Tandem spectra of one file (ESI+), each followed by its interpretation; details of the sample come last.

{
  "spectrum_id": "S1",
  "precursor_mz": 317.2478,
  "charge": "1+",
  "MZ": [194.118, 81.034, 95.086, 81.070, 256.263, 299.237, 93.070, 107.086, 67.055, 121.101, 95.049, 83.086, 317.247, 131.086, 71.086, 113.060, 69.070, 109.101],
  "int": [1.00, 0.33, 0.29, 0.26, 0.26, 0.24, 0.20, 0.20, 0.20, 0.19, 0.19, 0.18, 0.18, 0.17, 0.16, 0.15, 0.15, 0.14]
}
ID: Likely formula C21H32O2 ([M+H]+, ion C21H33O2+). Confidence 0.83. It comes off at 256 s.
Fragment ions: 317.247 C21H33O2+ (precursor); 299.237 C21H31O+ loss of H2O; 131.086 C10H11+; 121.101 C9H13+; 113.060 C6H9O2+; 109.101 C8H13+; 107.086 C8H11+; 95.086 C7H11+; 95.049 C6H7O+; 93.070 C7H9+; 83.086 C6H11+; 81.070 C6H9+; 81.034 C5H5O+; 71.086 C5H11+; 69.070 C5H9+; 67.055 C5H7+

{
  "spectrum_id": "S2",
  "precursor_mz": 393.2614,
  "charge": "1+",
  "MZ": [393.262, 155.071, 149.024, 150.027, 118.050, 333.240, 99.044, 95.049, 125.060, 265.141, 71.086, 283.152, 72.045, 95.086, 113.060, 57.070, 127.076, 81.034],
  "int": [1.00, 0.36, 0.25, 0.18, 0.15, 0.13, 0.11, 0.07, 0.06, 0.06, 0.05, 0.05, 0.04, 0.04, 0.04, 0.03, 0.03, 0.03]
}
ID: Likely formula C21H38O5 ([M+Na]+, ion C21H38NaO5+). This scan alone may not settle the call. Confidence 0.92. It comes off at 259 s.
Ranked candidates for C21H38O5 [M+Na]+: 1,4r-diacetoxy-2r-hydroxy-n-heptadeca-16-ene, C=CCCCCCCCCCCCC(CC(O)COC(C)=O)OC(C)=O (0.05); [(2R,4R)-2-acetyloxy-1-hydroxyheptadec-16-en-4-yl] acetate, C=CCCCCCCCCCCCC(CC(CO)OC(C)=O)OC(C)=O (0.03); none of these (0.92)
Fragment ions: 393.262 C21H38NaO5+ (precursor); 333.240 C19H34NaO3+ loss of C2H4O2; 283.152 C13H24NaO5+; 265.141 C13H22NaO4+; 155.071 C8H11O3+; 127.076 C7H11O2+; 125.060 C7H9O2+; 113.060 C6H9O2+; 99.044 C5H7O2+; 95.086 C7H11+; 95.049 C6H7O+; 81.034 C5H5O+; 71.086 C5H11+; 57.070 C4H9+

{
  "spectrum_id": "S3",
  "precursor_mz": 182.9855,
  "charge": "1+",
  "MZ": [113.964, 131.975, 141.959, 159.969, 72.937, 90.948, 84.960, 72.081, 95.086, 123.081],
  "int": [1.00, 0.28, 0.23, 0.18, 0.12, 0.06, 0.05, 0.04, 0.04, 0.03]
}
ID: Reads as inorganic or metal-containing ion. Confidence 0.80. It comes off at 265 s.

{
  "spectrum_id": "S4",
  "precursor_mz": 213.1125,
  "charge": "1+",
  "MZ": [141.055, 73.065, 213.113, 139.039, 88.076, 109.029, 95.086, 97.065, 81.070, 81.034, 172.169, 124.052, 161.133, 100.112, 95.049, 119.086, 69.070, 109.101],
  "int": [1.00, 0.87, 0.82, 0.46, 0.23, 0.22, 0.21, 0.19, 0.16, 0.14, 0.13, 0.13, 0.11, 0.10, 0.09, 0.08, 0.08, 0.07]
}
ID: Likely formula C11H16O4 ([M+H]+, ion C11H17O4+). Confidence 0.72. It comes off at 266 s.
Fragment ions: 213.113 C11H17O4+ (precursor); 141.055 C7H9O3+ loss of C4H8O; 139.039 C7H7O3+ loss of C4H10O; 124.052 C7H8O2+•; 119.086 C9H11+ loss of C2H6O4; 109.101 C8H13+; 109.029 C6H5O2+; 97.065 C6H9O+; 95.086 C7H11+; 95.049 C6H7O+; 81.070 C6H9+; 81.034 C5H5O+; 73.065 C4H9O+; 69.070 C5H9+

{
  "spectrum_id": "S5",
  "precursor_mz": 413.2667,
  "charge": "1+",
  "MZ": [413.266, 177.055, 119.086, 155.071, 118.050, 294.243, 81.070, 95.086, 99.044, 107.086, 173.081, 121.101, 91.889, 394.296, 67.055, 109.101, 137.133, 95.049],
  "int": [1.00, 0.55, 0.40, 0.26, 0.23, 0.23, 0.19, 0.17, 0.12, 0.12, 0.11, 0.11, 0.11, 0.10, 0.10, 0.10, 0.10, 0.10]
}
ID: Best ion formula, uncertain: C24H38NaO4+. Confidence 0.86. It comes off at 271 s.
Fragment ions: 413.266 C24H38NaO4+ (precursor); 177.055 C10H9O3+; 173.081 C8H13O4+; 155.071 C8H11O3+; 137.133 C10H17+; 121.101 C9H13+; 119.086 C9H11+; 109.101 C8H13+; 107.086 C8H11+; 99.044 C5H7O2+; 95.086 C7H11+; 95.049 C6H7O+; 81.070 C6H9+; 67.055 C5H7+

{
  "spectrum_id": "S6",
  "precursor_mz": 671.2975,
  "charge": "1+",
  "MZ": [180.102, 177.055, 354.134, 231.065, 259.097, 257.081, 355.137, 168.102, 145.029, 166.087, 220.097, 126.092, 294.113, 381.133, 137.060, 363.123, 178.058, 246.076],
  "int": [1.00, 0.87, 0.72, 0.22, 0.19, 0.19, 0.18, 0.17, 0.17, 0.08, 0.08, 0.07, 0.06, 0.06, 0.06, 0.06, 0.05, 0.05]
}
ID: Low-mass fragments fit 166.087 C9H12NO2+, 137.060 C8H9O2+, 126.092 C7H12NO+. It comes off at 272 s.

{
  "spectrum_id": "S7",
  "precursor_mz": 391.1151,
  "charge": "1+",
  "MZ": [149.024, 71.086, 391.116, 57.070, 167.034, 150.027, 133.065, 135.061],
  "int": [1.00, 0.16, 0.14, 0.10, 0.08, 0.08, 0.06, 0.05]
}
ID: Likely formula C21H20O6 ([M+Na]+, ion C21H20NaO6+). Confidence 0.90. It comes off at 291 s.
Ranked candidates for C21H20O6 [M+Na]+: curcumin, COc1cc(C=CC(=O)CC(=O)C=Cc2ccc(O)c(OC)c2)ccc1O (0.18); none of these (0.82)
Fragment ions: 391.116 C21H20NaO6+ (precursor); 167.034 C8H7O4+; 149.024 C8H5O3+; 133.065 C9H9O+; 71.086 C5H11+; 57.070 C4H9+

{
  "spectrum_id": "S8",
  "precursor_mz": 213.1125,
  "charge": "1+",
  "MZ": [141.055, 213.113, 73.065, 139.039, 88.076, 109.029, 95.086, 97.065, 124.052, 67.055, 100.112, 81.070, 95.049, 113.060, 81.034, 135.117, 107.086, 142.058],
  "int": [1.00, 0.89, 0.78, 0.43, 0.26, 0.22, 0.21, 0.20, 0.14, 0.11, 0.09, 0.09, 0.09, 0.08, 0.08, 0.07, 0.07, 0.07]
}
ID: Likely formula C11H16O4 ([M+H]+, ion C11H17O4+). Confidence 0.72. It comes off at 291 s.
Fragment ions: 213.113 C11H17O4+ (precursor); 141.055 C7H9O3+ loss of C4H8O; 139.039 C7H7O3+ loss of C4H10O; 135.117 C10H15+ loss of CH2O4; 124.052 C7H8O2+•; 113.060 C6H9O2+; 109.029 C6H5O2+; 107.086 C8H11+; 97.065 C6H9O+; 95.086 C7H11+; 95.049 C6H7O+; 81.070 C6H9+; 81.034 C5H5O+; 73.065 C4H9O+; 67.055 C5H7+

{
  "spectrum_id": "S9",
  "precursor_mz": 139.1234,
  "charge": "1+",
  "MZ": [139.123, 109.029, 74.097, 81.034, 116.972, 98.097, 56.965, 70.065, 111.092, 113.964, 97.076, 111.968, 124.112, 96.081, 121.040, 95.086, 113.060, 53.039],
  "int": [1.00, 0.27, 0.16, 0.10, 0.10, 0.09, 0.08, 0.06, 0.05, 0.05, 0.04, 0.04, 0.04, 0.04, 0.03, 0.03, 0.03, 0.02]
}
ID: Best ion formula, uncertain: C8H15N2+. This scan alone may not settle the call. It comes off at 291 s.

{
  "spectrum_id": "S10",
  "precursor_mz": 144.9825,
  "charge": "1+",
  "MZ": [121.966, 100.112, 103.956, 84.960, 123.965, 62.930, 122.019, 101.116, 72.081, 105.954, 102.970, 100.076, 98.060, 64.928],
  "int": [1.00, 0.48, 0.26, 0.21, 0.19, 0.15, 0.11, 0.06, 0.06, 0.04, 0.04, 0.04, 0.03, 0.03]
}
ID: Reads as inorganic or metal-containing ion. Confidence 0.80. It comes off at 294 s.

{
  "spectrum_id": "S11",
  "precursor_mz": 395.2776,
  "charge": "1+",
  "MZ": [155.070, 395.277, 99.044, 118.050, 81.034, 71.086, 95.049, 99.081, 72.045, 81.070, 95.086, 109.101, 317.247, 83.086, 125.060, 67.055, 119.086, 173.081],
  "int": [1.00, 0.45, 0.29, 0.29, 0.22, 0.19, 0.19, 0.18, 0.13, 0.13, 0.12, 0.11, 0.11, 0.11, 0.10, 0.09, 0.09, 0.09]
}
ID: Low-mass fragments fit 173.081 C8H13O4+, 155.070 C8H11O3+, 125.060 C7H9O2+, 119.086 C9H11+, 118.050 C4H8NO3+, 109.101 C8H13+, 99.081 C6H11O+, 99.044 C5H7O2+, 95.086 C7H11+, 95.049 C6H7O+, 83.086 C6H11+, 81.070 C6H9+, 81.034 C5H5O+, 72.045 C3H6NO+, 71.086 C5H11+, 67.055 C5H7+. It comes off at 296 s.

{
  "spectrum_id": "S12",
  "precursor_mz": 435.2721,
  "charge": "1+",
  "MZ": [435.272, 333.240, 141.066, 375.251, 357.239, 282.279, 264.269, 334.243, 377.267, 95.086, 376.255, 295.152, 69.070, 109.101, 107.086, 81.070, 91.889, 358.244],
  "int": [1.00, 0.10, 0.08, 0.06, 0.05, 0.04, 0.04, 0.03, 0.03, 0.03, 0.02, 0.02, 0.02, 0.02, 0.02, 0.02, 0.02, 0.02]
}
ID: Best ion formula, uncertain: C23H40NaO6+. It comes off at 303 s.

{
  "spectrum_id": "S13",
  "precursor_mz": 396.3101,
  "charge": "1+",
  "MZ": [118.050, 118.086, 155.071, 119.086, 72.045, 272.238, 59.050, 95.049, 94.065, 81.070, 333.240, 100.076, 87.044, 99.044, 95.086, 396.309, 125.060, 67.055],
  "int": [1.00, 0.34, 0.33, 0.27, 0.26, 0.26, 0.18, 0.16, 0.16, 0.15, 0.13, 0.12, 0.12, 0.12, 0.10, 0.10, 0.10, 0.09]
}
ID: Best ion formula, uncertain: C23H42NO4+. Confidence 0.57. It comes off at 303 s.
Fragment ions: 396.309 C23H42NO4+ (precursor); 155.071 C8H11O3+; 125.060 C7H9O2+; 119.086 C9H11+; 118.086 C5H12NO2+; 118.050 C4H8NO3+; 100.076 C5H10NO+; 99.044 C5H7O2+; 95.086 C7H11+; 95.049 C6H7O+; 94.065 C6H8N+; 87.044 C4H7O2+; 81.070 C6H9+; 72.045 C3H6NO+; 67.055 C5H7+; 59.050 C3H7O+

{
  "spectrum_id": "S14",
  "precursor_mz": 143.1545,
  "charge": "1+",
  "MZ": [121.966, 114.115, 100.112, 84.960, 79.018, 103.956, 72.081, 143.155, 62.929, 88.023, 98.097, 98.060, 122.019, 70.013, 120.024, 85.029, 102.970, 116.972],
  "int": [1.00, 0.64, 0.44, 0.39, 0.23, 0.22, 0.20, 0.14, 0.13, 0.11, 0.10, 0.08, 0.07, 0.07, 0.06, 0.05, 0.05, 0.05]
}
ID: Likely formula C8H18N2 ([M+H]+, ion C8H19N2+). Some main peaks are unassigned, so the spectrum may be mixed. It comes off at 304 s.

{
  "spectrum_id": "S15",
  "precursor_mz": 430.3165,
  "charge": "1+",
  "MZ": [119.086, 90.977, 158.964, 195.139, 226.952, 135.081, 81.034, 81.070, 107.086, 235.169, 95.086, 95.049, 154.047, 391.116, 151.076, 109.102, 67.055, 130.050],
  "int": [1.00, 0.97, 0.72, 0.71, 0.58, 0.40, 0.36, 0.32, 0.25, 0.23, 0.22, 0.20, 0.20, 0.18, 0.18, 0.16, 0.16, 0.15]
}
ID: Tentatively 2-(12-hydroxyoctadecanoylamino)pentanedioic acid, CCCCCCC(O)CCCCCCCCCCC(=O)NC(CCC(=O)O)C(=O)O or a related isomer (C23H43NO6, [M+H]+). Class: Carboxylic acids and derivatives. This scan alone may not settle the call. Confidence 0.52. It comes off at 308 s.
Ranked candidates for C23H43NO6 [M+H]+: 2-(12-hydroxyoctadecanoylamino)pentanedioic acid, CCCCCCC(O)CCCCCCCCCCC(=O)NC(CCC(=O)O)C(=O)O (0.30); 3-hydroxyoctadecanoyl glutamic acid, CCCCCCCCCCCCCCCC(O)CC(=O)NC(CCC(=O)O)C(=O)O (in silico) (0.06); none of these (0.64)
Fragment ions: 235.169 C15H23O2+; 195.139 C12H19O2+; 151.076 C9H11O2+; 135.081 C9H11O+; 130.050 C5H8NO3+; 119.086 C9H11+; 109.102 C8H13+; 107.086 C8H11+; 95.086 C7H11+; 95.049 C6H7O+; 81.070 C6H9+; 81.034 C5H5O+; 67.055 C5H7+

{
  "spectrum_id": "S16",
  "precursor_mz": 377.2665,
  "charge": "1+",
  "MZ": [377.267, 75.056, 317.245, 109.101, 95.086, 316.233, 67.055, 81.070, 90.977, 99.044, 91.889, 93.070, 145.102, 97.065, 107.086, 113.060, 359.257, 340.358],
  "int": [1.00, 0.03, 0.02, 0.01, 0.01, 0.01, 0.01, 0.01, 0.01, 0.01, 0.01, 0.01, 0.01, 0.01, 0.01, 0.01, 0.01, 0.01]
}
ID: Best ion formula, uncertain: C21H38NaO4+. Confidence 0.78. It comes off at 308 s.
Ranked candidates for C21H38O4 [M+Na]+: Rioprostil, CCCCC(C)(O)CC=CC1C(O)CC(=O)C1CCCCCCCO (0.07); CCCCCC(C)(O)CCC1CCC(=O)C1CCCCCCC(=O)O (0.04); none of these (0.89)
Fragment ions: 377.267 C21H38NaO4+ (precursor); 359.257 C21H36NaO3+ loss of H2O; 317.245 C19H34NaO2+ loss of C2H4O2; 145.102 C11H13+; 113.060 C6H9O2+; 109.101 C8H13+; 107.086 C8H11+; 99.044 C5H7O2+; 97.065 C6H9O+; 95.086 C7H11+; 93.070 C7H9+; 81.070 C6H9+; 67.055 C5H7+

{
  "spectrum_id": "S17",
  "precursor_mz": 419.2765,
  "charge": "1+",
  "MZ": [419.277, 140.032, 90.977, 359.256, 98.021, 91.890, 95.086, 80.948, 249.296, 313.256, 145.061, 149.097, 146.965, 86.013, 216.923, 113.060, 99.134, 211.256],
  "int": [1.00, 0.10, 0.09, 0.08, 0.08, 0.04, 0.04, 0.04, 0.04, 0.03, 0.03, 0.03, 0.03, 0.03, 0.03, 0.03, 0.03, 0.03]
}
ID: Best ion formula, uncertain: C23H40NaO5+. This ion alone may not settle the call. It comes off at 310 s.

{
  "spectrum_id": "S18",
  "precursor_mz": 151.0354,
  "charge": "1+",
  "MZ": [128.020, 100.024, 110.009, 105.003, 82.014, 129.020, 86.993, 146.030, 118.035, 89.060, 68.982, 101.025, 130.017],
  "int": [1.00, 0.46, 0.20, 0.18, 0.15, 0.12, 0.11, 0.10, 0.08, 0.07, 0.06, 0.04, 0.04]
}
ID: Likely magnesium adduct ion: MgC5H7N2O2+. Confidence 0.79. It comes off at 312 s.

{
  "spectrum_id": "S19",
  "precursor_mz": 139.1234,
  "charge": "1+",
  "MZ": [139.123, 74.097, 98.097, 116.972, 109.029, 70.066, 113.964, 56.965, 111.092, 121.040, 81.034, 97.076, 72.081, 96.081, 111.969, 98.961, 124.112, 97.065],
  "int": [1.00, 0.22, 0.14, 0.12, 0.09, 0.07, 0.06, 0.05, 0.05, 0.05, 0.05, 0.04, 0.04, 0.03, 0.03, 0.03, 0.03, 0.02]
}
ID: Best ion formula, uncertain: C8H15N2+. This spectrum alone may not be enough to confirm it. Confidence 0.73. It comes off at 313 s.
Fragment ions: 139.123 C8H15N2+ (precursor); 111.092 C6H11N2+ loss of C2H4; 98.097 C6H12N+ loss of C2H3N; 97.076 C5H9N2+ loss of C3H6; 96.081 C6H10N+ loss of C2H5N; 74.097 C4H12N+ loss of C4H3N; 72.081 C4H10N+ loss of C4H5N; 70.066 C4H8N+ loss of C4H7N

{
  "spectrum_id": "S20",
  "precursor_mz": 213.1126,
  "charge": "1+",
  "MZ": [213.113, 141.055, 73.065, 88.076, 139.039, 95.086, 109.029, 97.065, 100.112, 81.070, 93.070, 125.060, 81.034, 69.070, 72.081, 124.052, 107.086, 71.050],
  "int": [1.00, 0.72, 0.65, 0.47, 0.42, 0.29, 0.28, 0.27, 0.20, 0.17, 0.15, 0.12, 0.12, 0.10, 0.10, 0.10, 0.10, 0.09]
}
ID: Likely formula C11H16O4 ([M+H]+, ion C11H17O4+). Confidence 0.71. It comes off at 313 s.
Fragment ions: 213.113 C11H17O4+ (precursor); 141.055 C7H9O3+ loss of C4H8O; 139.039 C7H7O3+ loss of C4H10O; 125.060 C7H9O2+ loss of C4H8O2; 124.052 C7H8O2+•; 109.029 C6H5O2+; 107.086 C8H11+; 97.065 C6H9O+; 95.086 C7H11+; 93.070 C7H9+; 81.070 C6H9+; 81.034 C5H5O+; 73.065 C4H9O+; 71.050 C4H7O+; 69.070 C5H9+

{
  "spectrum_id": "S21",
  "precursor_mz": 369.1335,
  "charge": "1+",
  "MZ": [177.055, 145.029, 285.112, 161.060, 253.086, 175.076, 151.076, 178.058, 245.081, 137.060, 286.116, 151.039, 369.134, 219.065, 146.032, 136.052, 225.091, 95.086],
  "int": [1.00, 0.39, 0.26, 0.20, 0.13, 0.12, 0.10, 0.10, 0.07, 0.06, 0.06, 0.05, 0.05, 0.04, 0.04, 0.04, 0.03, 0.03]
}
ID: [M+H]+ of C21H20O6, probably curcumin, COc1cc(C=CC(=O)CC(=O)C=Cc2ccc(O)c(OC)c2)ccc1O. Confidence 0.87. It comes off at 317 s.
Ranked candidates for C21H20O6 [M+H]+: curcumin, COc1cc(C=CC(=O)CC(=O)C=Cc2ccc(O)c(OC)c2)ccc1O (0.87); none of these (0.13)
Fragment ions: 369.134 C21H21O6+ (precursor); 285.112 C17H17O4+ loss of C4H4O2; 253.086 C16H13O3+; 245.081 C14H13O4+; 219.065 C12H11O4+; 177.055 C10H9O3+ feruloyl acylium; 175.076 C11H11O2+; 161.060 C10H9O2+; 151.076 C9H11O2+; 151.039 C8H7O3+; 145.029 C9H5O2+; 137.060 C8H9O2+

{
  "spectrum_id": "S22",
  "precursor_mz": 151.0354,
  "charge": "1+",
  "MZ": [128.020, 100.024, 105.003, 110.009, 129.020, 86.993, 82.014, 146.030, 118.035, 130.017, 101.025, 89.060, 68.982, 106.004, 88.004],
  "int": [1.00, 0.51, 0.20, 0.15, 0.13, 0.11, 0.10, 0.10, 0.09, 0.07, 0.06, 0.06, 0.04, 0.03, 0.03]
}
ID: Likely magnesium adduct ion: MgC5H7N2O2+. Confidence 0.79. It comes off at 323 s.

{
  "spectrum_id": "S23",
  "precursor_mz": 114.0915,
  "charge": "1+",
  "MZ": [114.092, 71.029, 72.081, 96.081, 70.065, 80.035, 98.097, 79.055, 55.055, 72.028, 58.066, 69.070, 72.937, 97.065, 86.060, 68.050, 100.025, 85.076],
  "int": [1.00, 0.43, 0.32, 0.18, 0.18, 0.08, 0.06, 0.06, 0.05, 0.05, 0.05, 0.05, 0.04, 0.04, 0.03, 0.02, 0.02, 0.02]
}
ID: The ion is C6H12NO+. May be an in-source fragment. Confidence 0.99. It comes off at 325 s.
Fragment ions: 114.092 C6H12NO+ (precursor); 97.065 C6H9O+ loss of NH3; 96.081 C6H10N+ loss of H2O; 86.060 C4H8NO+ loss of C2H4; 79.055 C6H7+ loss of H2O + NH3; 72.081 C4H10N+ loss of C2H2O; 70.065 C4H8N+ loss of C2H4O; 69.070 C5H9+ loss of CH3NO; 68.050 C4H6N+ loss of C2H6O; 58.066 C3H8N+ loss of C3H4O; 55.055 C4H7+ loss of C2H5NO

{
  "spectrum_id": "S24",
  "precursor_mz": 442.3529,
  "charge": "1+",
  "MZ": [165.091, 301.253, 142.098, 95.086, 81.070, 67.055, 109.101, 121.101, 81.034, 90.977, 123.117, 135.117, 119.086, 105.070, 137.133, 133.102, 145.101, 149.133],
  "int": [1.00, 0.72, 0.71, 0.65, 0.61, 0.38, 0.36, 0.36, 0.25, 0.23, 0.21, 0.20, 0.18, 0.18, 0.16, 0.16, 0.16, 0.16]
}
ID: Best ion formula, uncertain: C25H48NO5+. This ion alone may not settle the call. Confidence 0.66. It comes off at 326 s.
Fragment ions: 165.091 C10H13O2+; 149.133 C11H17+; 145.101 C11H13+; 137.133 C10H17+; 135.117 C10H15+; 133.102 C10H13+; 123.117 C9H15+; 121.101 C9H13+; 119.086 C9H11+; 109.101 C8H13+; 105.070 C8H9+; 95.086 C7H11+; 81.070 C6H9+; 81.034 C5H5O+; 67.055 C5H7+

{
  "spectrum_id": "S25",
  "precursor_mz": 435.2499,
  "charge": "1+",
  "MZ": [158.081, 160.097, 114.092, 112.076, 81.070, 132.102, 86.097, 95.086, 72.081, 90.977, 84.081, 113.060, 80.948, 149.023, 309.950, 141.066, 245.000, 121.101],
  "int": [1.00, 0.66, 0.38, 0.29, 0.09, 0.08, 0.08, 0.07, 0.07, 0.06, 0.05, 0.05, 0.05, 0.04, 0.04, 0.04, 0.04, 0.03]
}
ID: Best ion formula, uncertain: C24H31N6O2+. This scan alone may not settle the call. It comes off at 326 s.
